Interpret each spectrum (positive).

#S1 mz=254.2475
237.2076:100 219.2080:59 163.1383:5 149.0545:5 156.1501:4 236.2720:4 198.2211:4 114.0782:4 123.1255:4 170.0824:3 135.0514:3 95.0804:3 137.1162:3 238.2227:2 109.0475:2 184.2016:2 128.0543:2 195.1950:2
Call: Tentative composition C16H32NO+. tR 44.1 min.

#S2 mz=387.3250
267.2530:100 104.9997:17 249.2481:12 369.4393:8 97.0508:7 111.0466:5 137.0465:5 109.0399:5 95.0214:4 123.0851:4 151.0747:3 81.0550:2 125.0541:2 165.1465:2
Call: Composition C26H43O2+; not identified further. A better scan would help confirm this. Some main peaks are unassigned, so the spectrum may be mixed. tR 44.1 min.

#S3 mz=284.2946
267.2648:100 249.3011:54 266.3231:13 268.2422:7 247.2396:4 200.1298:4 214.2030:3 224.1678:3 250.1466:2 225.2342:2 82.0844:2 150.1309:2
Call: Tentative composition C18H38NO+. tR 44.2 min.

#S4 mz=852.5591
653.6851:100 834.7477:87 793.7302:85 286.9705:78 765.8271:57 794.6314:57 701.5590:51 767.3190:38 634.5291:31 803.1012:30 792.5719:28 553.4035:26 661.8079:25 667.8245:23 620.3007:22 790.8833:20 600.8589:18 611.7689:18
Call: Tentative composition C43H83NO13P+. Another ion of the same compound would help confirm this. Some main peaks are unassigned, so the spectrum may be mixed. tR 44.2 min.

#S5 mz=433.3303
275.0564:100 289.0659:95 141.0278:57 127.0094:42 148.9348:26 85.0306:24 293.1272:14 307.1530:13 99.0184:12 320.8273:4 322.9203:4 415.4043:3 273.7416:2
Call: Tentative composition C27H45O4+. A better scan would help confirm this. Some main peaks are unassigned, so the spectrum may be mixed. tR 44.2 min.

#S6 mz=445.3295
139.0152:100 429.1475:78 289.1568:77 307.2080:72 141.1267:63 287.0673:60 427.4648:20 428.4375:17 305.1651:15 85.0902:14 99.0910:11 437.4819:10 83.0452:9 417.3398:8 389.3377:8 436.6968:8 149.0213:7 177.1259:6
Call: Tentative composition C28H45O4+. A better scan would help confirm this. Some main peaks are unassigned, so the spectrum may be mixed. tR 44.4 min.

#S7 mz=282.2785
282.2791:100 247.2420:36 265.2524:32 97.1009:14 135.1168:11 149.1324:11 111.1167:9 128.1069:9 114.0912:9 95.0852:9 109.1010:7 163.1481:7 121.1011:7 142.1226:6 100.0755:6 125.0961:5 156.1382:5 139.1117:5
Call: A weak lead: FA 18:1 amide, C18H35NO, [M+H]+. Confidence 0.61. tR 44.5 min.
Peak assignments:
  95.0852: C7H11+ (C11H25NO lost)
  97.1009: C7H13+ (C11H23NO lost)
  100.0755: C5H10NO+ (C13H26 lost)
  109.1010: C8H13+ (C10H23NO lost)
  111.1167: C8H15+ (C10H21NO lost)
  114.0912: C6H12NO+ (C12H24 lost)
  121.1011: C9H13+ (C9H23NO lost)
  125.0961: C8H13O+ (C10H23N lost)
  128.1069: C7H14NO+ (C11H22 lost)
  135.1168: C10H15+ (C8H21NO lost)
  139.1117: C9H15O+ (C9H21N lost)
  142.1226: C8H16NO+ (C10H20 lost)
  149.1324: C11H17+ (C7H19NO lost)
  156.1382: C9H18NO+ (C9H18 lost)
  247.2420: C18H31+ (H2O + NH3 lost)
  265.2524: C18H33O+ (NH3 lost)
  282.2791: C18H36NO+ precursor

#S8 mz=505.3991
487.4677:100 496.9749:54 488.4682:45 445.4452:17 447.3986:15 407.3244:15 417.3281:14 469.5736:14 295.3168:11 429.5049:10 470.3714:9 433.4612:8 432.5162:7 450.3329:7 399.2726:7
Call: Tentative composition C30H53N2O4+. A better scan would help confirm this. tR 44.7 min.

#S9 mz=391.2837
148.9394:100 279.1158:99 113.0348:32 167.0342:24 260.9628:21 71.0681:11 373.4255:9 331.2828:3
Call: Tentative composition C24H39O4+. A better scan would help confirm this. Some main peaks are unassigned, so the spectrum may be mixed. tR 44.7 min.

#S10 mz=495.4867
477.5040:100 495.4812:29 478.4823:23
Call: Composition C31H63N2O2+; not identified further. A better scan would help confirm this. Some main peaks are unassigned, so the spectrum may be mixed. tR 44.9 min.

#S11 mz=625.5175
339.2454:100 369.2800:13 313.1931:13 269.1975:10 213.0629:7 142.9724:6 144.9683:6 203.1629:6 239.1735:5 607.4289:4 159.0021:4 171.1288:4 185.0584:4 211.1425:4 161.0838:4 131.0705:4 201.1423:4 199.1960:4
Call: Tentative composition C41H69O4+. A better scan would help confirm this. tR 45.0 min.

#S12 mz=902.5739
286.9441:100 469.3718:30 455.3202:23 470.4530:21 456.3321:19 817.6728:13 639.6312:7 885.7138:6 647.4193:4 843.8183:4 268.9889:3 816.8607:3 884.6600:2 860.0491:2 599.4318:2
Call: Tentative composition C47H85NO13P+. Another ion of the same compound would help confirm this. Confidence 0.65. tR 45.1 min.
Peak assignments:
  286.9441: C5H4O12P+
  455.3202: C22H47O9+
  456.3321: C25H46NO6+

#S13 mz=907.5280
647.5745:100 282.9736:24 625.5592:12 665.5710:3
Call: Likely formula C47H81O13P ([M+Na]+, ion C47H81NaO13P+). A better scan would help confirm this. Confidence 0.91. tR 45.2 min.

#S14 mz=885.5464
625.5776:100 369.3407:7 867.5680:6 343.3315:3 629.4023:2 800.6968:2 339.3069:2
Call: A weak lead: PI 38:5, C47H81O13P, [M+H]+. A better scan would help confirm this. Confidence 0.69. tR 45.3 min.
Peak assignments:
  625.5776: C39H77O5+

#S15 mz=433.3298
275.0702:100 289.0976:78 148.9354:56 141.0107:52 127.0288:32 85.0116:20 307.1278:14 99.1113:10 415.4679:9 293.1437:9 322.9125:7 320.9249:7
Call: Tentative composition C27H45O4+. A better scan would help confirm this. Some main peaks are unassigned, so the spectrum may be mixed. tR 45.4 min.

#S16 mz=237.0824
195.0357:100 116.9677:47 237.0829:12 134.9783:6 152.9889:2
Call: Reads as calcium adduct ion (CaC8H21O3S+). Confidence 0.93. tR 45.4 min.

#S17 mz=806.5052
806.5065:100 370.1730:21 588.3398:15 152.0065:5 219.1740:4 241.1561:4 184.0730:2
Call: Tentatively CC(C)Cc1cc(Cn2c(=O)n(Cc3cc(CC(C)C)c(O)c(C(C)(C)C)c3)c(=O)n(Cc3cc(CC(C)C)c(O)c(C(C)(C)C)c3)c2=O)cc(C(C)(C)C)c1O or a related isomer (C48H69N3O6, [M+Na]+). Confidence 0.51. tR 45.5 min.
Peak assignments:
  152.0065: C3H3N3NaO3+
  184.0730: C10H11NNaO+
  219.1740: C15H23O+
  241.1561: C15H22NaO+
  370.1730: C18H25N3NaO4+
  806.5065: C48H69N3NaO6+ precursor
Ranked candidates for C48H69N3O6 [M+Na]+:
  Irganox 3114, CC(C)(C)c1cc(Cn2c(=O)n(Cc3cc(C(C)(C)C)c(O)c(C(C)(C)C)c3)c(=O)n(Cc3cc(C(C)(C)C)c(O)c(C(C)(C)C)c3)c2=O)cc(C(C)(C)C)c1O 0.30
  CC(C)Cc1cc(Cn2c(=O)n(Cc3cc(CC(C)C)c(O)c(C(C)(C)C)c3)c(=O)n(Cc3cc(CC(C)C)c(O)c(C(C)(C)C)c3)c2=O)cc(C(C)(C)C)c1O 0.03
  something else 0.67

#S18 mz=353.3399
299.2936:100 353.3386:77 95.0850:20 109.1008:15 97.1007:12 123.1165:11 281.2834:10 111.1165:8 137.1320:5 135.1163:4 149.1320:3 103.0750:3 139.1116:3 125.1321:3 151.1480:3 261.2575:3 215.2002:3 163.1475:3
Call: Ranked ion formulas (unconfirmed): C23H45O2+ (score 0.89, explains 97%). The first would be C23H44O2 as [M+H]+. Under C23H45O2+: main product ions: 299.2936 C19H39O2+, 281.2834 C19H37O+, 137.1320 C10H17+, 123.1165 C9H15+, 111.1165 C8H15+, 109.1008 C8H13+, 97.1007 C7H13+, 95.0850 C7H11+. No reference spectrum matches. tR 45.6 min.

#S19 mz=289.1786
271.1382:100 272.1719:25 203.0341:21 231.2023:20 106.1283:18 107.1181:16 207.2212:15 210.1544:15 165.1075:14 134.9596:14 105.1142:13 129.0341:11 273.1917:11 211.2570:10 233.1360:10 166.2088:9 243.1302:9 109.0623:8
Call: Tentative composition C18H25O3+. A better scan would help confirm this. Some main peaks are unassigned, so the spectrum may be mixed. tR 45.6 min.

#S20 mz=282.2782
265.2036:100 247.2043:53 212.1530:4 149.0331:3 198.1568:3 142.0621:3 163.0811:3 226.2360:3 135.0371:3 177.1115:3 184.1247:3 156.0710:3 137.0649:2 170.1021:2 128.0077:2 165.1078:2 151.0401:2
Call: Composition C18H36NO+; not identified further. A better scan would help confirm this. Some main peaks are unassigned, so the spectrum may be mixed. tR 45.7 min.

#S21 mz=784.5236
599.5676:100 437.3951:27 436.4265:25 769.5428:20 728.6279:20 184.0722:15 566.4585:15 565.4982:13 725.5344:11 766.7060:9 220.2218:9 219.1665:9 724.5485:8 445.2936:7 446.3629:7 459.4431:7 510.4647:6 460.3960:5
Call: Tentative composition C48H70N3O6+. Another ion of the same compound would help confirm this. Some main peaks are unassigned, so the spectrum may be mixed. tR 45.8 min.

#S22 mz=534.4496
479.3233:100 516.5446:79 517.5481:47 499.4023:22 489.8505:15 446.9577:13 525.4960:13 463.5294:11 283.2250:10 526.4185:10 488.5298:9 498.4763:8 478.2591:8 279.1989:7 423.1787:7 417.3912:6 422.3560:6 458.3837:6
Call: Composition C33H60NO4+; not identified further. A better scan would help confirm this. Some main peaks are unassigned, so the spectrum may be mixed. tR 46.2 min.

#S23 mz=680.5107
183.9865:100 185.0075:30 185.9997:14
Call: Ranked ion formulas (unconfirmed): C36H76NO6P2+ (score 0.09, explains 90%). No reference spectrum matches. tR 46.2 min.

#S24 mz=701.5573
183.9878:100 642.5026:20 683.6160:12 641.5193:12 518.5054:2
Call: Composition C39H78N2O6P+; not identified further. Another ion of the same compound would help confirm this. tR 46.3 min.

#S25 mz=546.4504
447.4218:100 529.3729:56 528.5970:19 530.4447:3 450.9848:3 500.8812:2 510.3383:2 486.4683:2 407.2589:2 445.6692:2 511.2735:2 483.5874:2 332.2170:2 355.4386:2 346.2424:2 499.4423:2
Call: Tentative composition C34H60NO4+. A better scan would help confirm this. tR 46.3 min.

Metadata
Sample origin: Homo sapiens
Instrument: LTQ Orbitrap Velos
Material: Calu-3 2B4 cells
Treatment: MERS-CoV delta16 mutant infection
Time: 3 hours
Method: lipidomics, positive mode
Data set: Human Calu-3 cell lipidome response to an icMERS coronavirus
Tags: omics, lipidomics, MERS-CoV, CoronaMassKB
